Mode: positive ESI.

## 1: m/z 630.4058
**Dominant (above 50% of base peak)** 630.403 [C31H62NNaO8P+ precursor]
**Minor (5-20%)** 120.970 [C2H2O4P+] 135.006 211.204 [C14H27O+] 217.108 [C10H17O5+] 246.222 [C17H28N+] 257.219 264.270 [C18H34N+] 270.983 283.254 347.269 [C19H40O3P+] 359.155 360.175 417.223 424.901 462.860 467.407 468.417 469.415 469.451 555.453 588.362 [C28H56NNaO8P+]
Annotation?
Tentatively the lipid PE 26:0 (C31H62NO8P, [M+Na]+). Another ion of the same compound would help confirm this. (p = 0.53). Retention 12.9 min.

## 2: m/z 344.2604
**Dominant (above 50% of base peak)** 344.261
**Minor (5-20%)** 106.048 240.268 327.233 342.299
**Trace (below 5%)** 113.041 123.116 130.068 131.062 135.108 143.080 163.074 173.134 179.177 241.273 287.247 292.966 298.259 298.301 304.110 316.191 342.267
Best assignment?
Best ion formula, uncertain: C22H34NO2+. Retention 10.3 min.

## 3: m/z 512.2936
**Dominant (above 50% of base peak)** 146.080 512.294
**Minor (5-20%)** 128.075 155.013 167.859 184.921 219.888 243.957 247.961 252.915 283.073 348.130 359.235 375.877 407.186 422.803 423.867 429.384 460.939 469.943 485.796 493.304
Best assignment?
By mass alone: 146.080 C6H12NO3+. Retention 8.3 min.

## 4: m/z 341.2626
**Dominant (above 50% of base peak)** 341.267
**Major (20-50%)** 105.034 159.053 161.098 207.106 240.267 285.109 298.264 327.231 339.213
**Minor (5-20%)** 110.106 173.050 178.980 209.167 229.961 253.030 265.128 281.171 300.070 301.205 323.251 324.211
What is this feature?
Mass differences fit H2O to 323.251. Retention 10.5 min.

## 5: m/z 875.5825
**Dominant (above 50% of base peak)** 438.294
**Major (20-50%)** 266.285 [C18H36N+]
**Minor (5-20%)** 198.059 267.286 268.291 276.942 284.294 [C18H38NO+] 401.931 420.289 439.297 440.309 441.306 545.043 547.285 567.232 602.509 644.009 715.189 750.323 804.762 827.669 875.581 [C42H89N2O12P2+ precursor]
What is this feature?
Tentatively the lipid LPE O-16:1 (C21H44NO6P, [2M+H]+). Another ion of the same compound would help confirm this. (p = 0.52). Retention 9.4 min.

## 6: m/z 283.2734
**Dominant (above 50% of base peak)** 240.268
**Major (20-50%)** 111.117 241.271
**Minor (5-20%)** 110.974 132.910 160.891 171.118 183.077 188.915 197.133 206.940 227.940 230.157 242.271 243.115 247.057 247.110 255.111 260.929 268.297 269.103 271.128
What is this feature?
Mass differences fit HNCO to 240.268. By mass alone: 111.117 C8H15+. Retention 10.5 min.

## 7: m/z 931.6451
**Dominant (above 50% of base peak)** 466.325
**Minor (5-20%)** 173.021 186.076 [C8H12NO4+] 195.215 201.010 232.885 281.185 299.915 311.204 367.231 421.225 423.297 467.332 468.328 478.842 579.259 626.170 839.270 842.178 867.325 870.951 931.648 [C46H97N2O12P2+ precursor]
Identity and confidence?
Best ion formula, uncertain: C46H97N2O12P2+. A better scan would help confirm this. (p = 0.77). Retention 9.5 min.

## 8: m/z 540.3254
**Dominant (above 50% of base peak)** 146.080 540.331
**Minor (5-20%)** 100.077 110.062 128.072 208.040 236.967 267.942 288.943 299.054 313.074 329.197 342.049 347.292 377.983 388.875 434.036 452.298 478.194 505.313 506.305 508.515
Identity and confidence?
By mass alone: 146.080 C6H12NO3+, 128.072 C6H10NO2+. Retention 9.2 min.

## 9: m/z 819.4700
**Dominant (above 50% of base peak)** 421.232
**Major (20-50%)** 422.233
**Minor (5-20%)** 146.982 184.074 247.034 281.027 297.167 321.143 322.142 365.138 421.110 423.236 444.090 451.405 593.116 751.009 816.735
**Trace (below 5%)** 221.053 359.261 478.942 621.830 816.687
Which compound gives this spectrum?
Best ion formula, uncertain: C36H78NaO14P2+. A better scan would help confirm this. (p = 0.62). Retention 9.6 min.

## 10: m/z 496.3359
**Dominant (above 50% of base peak)** 184.072 [C5H15NO4P+]
**Major (20-50%)** 496.337 [C24H51NO7P+ precursor]
**Minor (5-20%)** 98.983 [H4O4P+] 130.086 [C6H12NO2+] 179.911 183.878 185.073 220.940 225.017 234.964 251.030 286.354 296.944 300.946 307.165 [C14H28O5P+] 394.848 404.208 423.184 426.502 436.224 460.013 479.308 [C24H48O7P+]
Which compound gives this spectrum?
Composition C24H51NO7P+; not identified further. A better scan would help confirm this. (p = 0.92). Retention 9.0 min.

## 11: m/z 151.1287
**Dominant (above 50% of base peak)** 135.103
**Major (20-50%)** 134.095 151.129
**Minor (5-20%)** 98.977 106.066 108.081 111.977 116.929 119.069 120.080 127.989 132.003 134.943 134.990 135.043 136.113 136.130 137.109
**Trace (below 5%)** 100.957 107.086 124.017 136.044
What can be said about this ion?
Unassigned. Retention 2.3 min.

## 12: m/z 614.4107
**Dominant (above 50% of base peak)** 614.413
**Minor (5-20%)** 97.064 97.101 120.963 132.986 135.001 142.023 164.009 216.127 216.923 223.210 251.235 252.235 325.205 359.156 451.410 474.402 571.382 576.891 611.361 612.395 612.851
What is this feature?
By mass alone: 97.101 C7H13+. Retention 13.1 min.

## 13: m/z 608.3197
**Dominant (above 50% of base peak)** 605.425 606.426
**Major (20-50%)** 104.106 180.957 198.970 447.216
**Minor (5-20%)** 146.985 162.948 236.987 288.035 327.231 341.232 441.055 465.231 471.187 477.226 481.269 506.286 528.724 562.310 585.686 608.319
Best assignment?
Mass differences fit CH2O2 to 562.310. By mass alone: 104.106 C5H14NO+. Retention 10.2 min.

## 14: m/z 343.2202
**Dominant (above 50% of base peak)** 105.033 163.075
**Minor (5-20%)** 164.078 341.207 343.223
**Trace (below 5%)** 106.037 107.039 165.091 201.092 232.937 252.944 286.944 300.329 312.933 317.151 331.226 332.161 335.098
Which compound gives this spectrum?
Candidate ion formulas, none certain: C17H31N2O5+, score 0.15. Retention 9.7 min.

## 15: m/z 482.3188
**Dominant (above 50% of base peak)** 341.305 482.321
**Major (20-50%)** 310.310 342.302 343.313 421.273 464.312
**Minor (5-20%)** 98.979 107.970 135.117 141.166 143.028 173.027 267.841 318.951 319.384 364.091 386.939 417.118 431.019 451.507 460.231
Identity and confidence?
By mass alone: 135.117 C10H15+. Candidate ion formulas, none certain: C25H44N3O6+, score 0.10. Retention 10.0 min.

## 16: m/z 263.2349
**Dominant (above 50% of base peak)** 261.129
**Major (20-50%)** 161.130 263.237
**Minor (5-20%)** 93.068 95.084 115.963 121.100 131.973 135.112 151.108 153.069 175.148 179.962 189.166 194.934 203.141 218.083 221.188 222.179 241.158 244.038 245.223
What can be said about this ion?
Composition C18H31O+; not identified further. A better scan would help confirm this. Some main peaks are unassigned, so the spectrum may be mixed. Retention 11.9 min.

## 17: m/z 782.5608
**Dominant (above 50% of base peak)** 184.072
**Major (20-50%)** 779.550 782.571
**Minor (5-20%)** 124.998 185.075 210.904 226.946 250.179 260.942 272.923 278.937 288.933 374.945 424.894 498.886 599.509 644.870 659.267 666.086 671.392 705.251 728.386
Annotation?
Best ion formula, uncertain: C42H82NNaO8P+. Another ion of the same compound would help confirm this. Some main peaks are unassigned, so the spectrum may be mixed. Retention 12.1 min.

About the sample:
Species: Fusobacterium periodonticum
MS platform: maXis
Preparation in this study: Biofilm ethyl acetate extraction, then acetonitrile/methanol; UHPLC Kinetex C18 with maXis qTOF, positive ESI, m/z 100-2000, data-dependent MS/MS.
Sample: material: biofilm extract
Project: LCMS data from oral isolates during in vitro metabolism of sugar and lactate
